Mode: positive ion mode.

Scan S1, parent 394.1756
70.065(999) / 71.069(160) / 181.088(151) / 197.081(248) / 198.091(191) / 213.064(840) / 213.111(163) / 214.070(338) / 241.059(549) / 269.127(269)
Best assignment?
Tentative composition C22H24N3O4+. Estimated probability 0.58. Observed at 158 s.
Annotated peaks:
  70.065 = C4H8N+
  197.081 = C10H13O4+
  198.091 = C13H12NO+
  213.064 = C12H9N2O2+
  213.111 = C11H17O4+
  241.059 = C13H9N2O3+
  269.127 = C16H17N2O2+
Ranked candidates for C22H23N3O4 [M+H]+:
  6-methoxyspirotryprostatin B, COc1ccc2c(c1)N=C(O)C21C=C2C(=O)N3CCCC3C(=O)N2C1C=C(C)C, p=0.48
  not listed, p=0.52

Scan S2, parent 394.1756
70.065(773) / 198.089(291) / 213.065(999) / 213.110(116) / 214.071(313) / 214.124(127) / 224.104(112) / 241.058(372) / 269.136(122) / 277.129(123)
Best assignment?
Small ions: 70.065 C4H8N+. Formula candidates: C22H24N3O4+ (93% of fragment height). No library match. Observed at 160 s.

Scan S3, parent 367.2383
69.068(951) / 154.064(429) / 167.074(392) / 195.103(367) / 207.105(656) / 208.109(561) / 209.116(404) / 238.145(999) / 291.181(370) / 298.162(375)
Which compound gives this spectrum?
[M+H]+ of C23H30N2O2; best candidate, uncertain: Fumigaclavine C, C=CC(C)(C)c1[nH]c2cccc3c2c1CC1C3C(OC(C)=O)C(C)CN1C. Estimated probability 0.52. Observed at 160 s.
Annotated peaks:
  69.068 = C5H9+
  154.064 = C11H8N+
  208.109 = C15H14N+
  291.181 = C20H23N2+ loss of C3H8O2
Ranked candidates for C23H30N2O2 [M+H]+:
  Fumigaclavine C, C=CC(C)(C)c1[nH]c2cccc3c2c1CC1C3C(OC(C)=O)C(C)CN1C, p=0.52
  not listed, p=0.48

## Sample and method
Listed for the study as a whole: Scopulariopsis sp, Beauveria sp.
MS platform: 6545 Quadrupole Time-of-Flight
Sample metadata: strain: CMB-F036; extract: ethyl acetate; material: fungal culture extract
Data set: FISH LIBRARY Lipodepsipeptides
Repository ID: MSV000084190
